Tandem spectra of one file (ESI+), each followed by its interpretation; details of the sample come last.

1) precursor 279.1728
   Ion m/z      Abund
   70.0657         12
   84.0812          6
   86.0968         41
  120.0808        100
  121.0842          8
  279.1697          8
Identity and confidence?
Small ions: 86.0968 C5H12N+, 84.0812 C5H10N+, 70.0657 C4H8N+. Formula candidates: C12H27N2O3S+ (score 0.12, explains 85%). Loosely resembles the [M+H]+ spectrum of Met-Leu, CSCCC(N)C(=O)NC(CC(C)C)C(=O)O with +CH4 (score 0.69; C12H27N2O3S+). tR 139 s.

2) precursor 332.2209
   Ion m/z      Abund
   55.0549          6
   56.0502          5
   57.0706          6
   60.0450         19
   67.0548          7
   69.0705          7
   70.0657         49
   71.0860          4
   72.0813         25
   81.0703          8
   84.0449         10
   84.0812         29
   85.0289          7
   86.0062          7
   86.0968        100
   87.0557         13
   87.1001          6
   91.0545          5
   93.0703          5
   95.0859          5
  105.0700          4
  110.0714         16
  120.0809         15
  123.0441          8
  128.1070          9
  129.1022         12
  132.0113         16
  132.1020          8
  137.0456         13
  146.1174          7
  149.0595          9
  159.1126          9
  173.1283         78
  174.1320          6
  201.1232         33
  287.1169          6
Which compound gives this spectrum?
Small ions: 120.0809 C8H10N+, 110.0714 C5H8N3+, 95.0859 C7H11+, 91.0545 C7H7+, 87.0557 C3H7N2O+, 86.0968 C5H12N+, 85.0289 C4H5O2+, 84.0812 C5H10N+, 84.0449 C4H6NO+, 81.0703 C6H9+, 72.0813 C4H10N+, 70.0657 C4H8N+, 69.0705 C5H9+, 67.0548 C5H7+, 60.0450 C2H6NO+, 57.0706 C4H9+, 56.0502 C3H6N+, 55.0549 C4H7+. tR 139 s.

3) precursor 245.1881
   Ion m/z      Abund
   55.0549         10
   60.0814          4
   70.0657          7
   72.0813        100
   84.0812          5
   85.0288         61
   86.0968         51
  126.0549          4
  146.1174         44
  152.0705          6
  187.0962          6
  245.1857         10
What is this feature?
Likely formula C12H24N2O3 ([M+H]+, ion C12H25N2O3+). Class: Carboxylic acids and derivatives. tR 140 s.
Fragment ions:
  55.0549 C4H7+
  60.0814 C3H10N+
  70.0657 C4H8N+
  72.0813 C4H10N+
  84.0812 C5H10N+
  85.0288 C4H5O2+
  86.0968 C5H12N+
  126.0549 C6H8NO2+
  146.1174 C7H16NO2+ (C5H9NO lost)
  245.1857 precursor

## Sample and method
Species: Mus musculus
Instrument: Q Exactive Plus
Run details: material: large intestine tissue; health: acute Chagas disease (T. cruzi infected); time: 10 days of treatment; treatment: carnitine; intestine segment position: B
Title: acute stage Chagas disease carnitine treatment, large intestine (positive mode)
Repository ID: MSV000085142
